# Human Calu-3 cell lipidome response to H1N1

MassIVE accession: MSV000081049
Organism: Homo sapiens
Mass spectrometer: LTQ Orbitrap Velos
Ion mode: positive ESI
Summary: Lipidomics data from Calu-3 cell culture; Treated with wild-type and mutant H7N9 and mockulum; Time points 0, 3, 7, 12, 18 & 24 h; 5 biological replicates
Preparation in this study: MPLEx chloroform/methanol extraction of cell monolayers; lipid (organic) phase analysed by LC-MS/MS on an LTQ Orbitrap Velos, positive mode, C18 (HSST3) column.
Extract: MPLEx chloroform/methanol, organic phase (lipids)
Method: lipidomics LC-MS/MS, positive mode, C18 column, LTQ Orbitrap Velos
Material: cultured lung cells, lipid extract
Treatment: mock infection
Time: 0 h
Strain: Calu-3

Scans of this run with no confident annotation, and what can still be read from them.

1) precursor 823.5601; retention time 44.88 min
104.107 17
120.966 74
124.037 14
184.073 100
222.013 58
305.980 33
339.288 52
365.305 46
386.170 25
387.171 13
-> By mass alone: 104.107 C5H14NO+. Commonly read as 104.107 (choline), though other structures fit.

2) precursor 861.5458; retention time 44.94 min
184.073 6
283.019 100 C6H13NaO9P+
284.022 30
285.023 19
577.517 5
578.522 7
579.525 20
-> Tentatively the lipid PI 34:0 (C43H83O13P, [M+Na]+).

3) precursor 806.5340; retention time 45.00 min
102.055 28 C4H8NO2+
152.006 16
184.073 100 C5H15NO4P+
185.077 10
219.174 13 C15H23O+
241.156 11 C10H26O4P+
370.173 51
533.471 10
588.339 35
607.508 14
-> Ion formula probably C45H77NO9P+.

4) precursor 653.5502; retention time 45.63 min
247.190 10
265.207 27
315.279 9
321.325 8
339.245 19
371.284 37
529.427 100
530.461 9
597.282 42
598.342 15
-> The ion is C43H73O4+. A better scan would help confirm this.

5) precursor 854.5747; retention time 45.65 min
106.893 7
120.966 11
131.112 6
184.073 100 C5H15NO4P+
221.961 6
222.013 72
344.331 9 C24H42N+
362.342 6 C24H44NO+
479.751 6
-> Ion formula probably C43H85NO13P+. Another ion of the same compound would help confirm this.

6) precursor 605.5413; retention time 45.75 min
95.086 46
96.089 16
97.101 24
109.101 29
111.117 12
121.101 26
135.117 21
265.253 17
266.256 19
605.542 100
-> By mass alone: 135.117 C10H15+, 121.101 C9H13+, 111.117 C8H15+, 109.101 C8H13+, 97.101 C7H13+, 95.086 C7H11+.

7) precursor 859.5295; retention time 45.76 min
184.073 19 C9H12O4+•
265.008 4 C6H11NaO8P+
283.019 100 C6H13NaO9P+
577.518 23
-> Likely formula C43H81O13P ([M+Na]+, ion C43H81NaO13P+). Likely class: Glycerophospholipids.

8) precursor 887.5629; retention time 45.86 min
184.073 11 C9H12O4+•
283.019 100 C6H13NaO9P+
284.022 30
285.023 20
603.532 4
604.538 5
605.540 20
627.525 4
-> Likely formula C45H85O13P ([M+Na]+, ion C45H85NaO13P+). A better scan would help confirm this.

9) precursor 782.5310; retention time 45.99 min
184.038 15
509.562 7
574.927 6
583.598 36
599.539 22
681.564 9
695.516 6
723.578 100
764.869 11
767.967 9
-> Ion formula probably C41H78NNaO9P+.

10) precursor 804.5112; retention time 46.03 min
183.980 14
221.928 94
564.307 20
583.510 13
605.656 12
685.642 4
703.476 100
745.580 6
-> Ion formula probably C43H76NNaO9P+. Another ion of the same compound would help confirm this.

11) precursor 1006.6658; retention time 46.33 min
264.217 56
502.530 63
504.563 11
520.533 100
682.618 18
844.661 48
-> Ion formula probably C52H96NO17+. A better scan would help confirm this.

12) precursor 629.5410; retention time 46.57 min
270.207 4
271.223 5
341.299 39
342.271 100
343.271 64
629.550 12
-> Ion formula probably C41H71O4+. The selected precursor is its M+2 isotope peak.

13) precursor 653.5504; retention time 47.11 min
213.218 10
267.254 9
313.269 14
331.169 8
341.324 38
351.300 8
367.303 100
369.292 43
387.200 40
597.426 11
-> Ion formula probably C43H73O4+. A better scan would help confirm this.

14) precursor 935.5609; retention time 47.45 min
282.947 26 C6H4O11P+
653.562 15
675.591 100
693.560 6
-> Lipid PI 40:5 (C49H85O13P, [M+Na]+); chains and positions are not fixed. A better scan would help confirm this.

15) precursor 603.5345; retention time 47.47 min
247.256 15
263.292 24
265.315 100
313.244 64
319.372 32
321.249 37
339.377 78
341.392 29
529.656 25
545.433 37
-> Ion formula probably C39H71O4+.

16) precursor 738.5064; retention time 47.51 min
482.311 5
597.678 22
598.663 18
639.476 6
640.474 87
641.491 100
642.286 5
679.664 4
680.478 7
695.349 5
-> The ion is C41H73NO8P+. A better scan would help confirm this.

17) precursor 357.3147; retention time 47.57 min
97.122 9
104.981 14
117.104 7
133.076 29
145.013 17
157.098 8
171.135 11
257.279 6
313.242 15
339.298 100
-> Ion formula probably C25H41O+. A better scan would help confirm this. Some main peaks are unassigned, so the spectrum may be mixed.

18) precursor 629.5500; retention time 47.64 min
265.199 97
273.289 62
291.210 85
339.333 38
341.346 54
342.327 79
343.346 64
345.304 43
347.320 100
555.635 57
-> The ion is C41H73O4+. A better scan would help confirm this.

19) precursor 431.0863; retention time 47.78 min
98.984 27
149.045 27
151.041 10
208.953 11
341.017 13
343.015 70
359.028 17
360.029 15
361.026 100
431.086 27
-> Reads as metal adduct ion.

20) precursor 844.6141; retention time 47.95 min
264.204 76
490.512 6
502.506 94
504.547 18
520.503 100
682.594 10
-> The ion is C46H86NO12+. A better scan would help confirm this.

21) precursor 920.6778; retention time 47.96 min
252.268 6 C17H34N+
264.268 100 C18H34N+
282.279 12 C18H36NO+
490.497 4 C33H64NO+
502.498 12 C34H64NO+
520.507 40 C34H66NO2+
-> Likely formula C48H90N2O13 ([M+NH4]+, ion C48H94N3O13+).
Ranked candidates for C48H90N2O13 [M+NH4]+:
CCCCCCCCCCCCCC=CC(O)C(COC1OC(CO)C(OC2OC(CO)C(O)C(O)C2NC(C)=O)C(O)C1O)NC(=O)CCCCCCCCCCCCCCC (in silico), p=9%
CCCCCCCCCCCCCC=CC(O)C(COC1OC(CO)C(OC2OC(CO)C(O)C(O)C2O)C(O)C1NC(C)=O)NC(=O)CCCCCCCCCCCCCCC, p=3%
none of these, p=88%

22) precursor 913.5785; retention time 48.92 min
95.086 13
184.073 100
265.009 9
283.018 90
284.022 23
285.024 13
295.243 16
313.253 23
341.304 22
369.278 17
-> By mass alone: 95.086 C7H11+.

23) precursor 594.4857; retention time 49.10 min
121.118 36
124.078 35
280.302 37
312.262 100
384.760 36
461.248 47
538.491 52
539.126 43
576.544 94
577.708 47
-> The ion is C32H69NO6P+. A better scan would help confirm this.

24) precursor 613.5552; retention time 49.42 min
91.054 62 C7H7+
95.085 75 C7H11+
105.070 48 C8H9+
107.086 59 C8H11+
119.085 48 C9H11+
121.101 54 C9H13+
203.179 51 C15H23+
269.226 49 C20H29+
287.237 66 C20H31O+
613.562 100 precursor
-> Ion formula probably C41H73O3+.
Ranked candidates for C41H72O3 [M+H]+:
CCCCCC=CCC=CCC=CCC=CCCCC(=O)OC(=O)CCCCCCCCCCCCCCCCCCCC (in silico), p=9%
CCCCCC=CCC=CCC=CCC=CCCCC(=O)OCC(=O)CCCCCCCCCCCCCCCCCCC (in silico), p=3%
CCCCCC=CCC=CCC=CCC=CCCCC(=O)OCCCCCCCCCCCCCCCCCCCCC=O (in silico), p=3%
none of these, p=85%

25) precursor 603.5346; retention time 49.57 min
93.070 26 C7H9+
95.086 100 C7H11+
97.101 36 C7H13+
107.086 23 C8H11+
109.101 61 C8H13+
111.117 16 C8H15+
121.101 45 C9H13+
123.117 26 C9H15+
135.117 38 C10H15+
149.132 15 C11H17+
-> Likely formula C39H72O5 ([M+H-H2O]+, ion C39H71O4+). Likely class: Glycerolipids.

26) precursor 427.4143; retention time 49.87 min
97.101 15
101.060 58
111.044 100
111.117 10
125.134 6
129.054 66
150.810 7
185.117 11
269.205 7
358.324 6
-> Ion formula probably C27H55O3+.

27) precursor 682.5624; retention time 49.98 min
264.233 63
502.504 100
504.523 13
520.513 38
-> Reads as inorganic or metal-containing ion.

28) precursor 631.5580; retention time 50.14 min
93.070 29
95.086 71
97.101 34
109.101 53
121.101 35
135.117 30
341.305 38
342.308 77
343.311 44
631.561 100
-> By mass alone: 135.117 C10H15+, 121.101 C9H13+, 109.101 C8H13+, 97.101 C7H13+, 95.086 C7H11+, 93.070 C7H9+.

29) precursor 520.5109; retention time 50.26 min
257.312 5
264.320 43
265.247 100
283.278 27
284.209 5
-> The ion is C34H66NO2+. A better scan would help confirm this. Some main peaks are unassigned, so the spectrum may be mixed.

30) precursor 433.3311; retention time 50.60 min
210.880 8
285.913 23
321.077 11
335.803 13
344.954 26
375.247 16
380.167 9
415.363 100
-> Ion formula probably C27H45O4+. Some main peaks are unassigned, so the spectrum may be mixed.
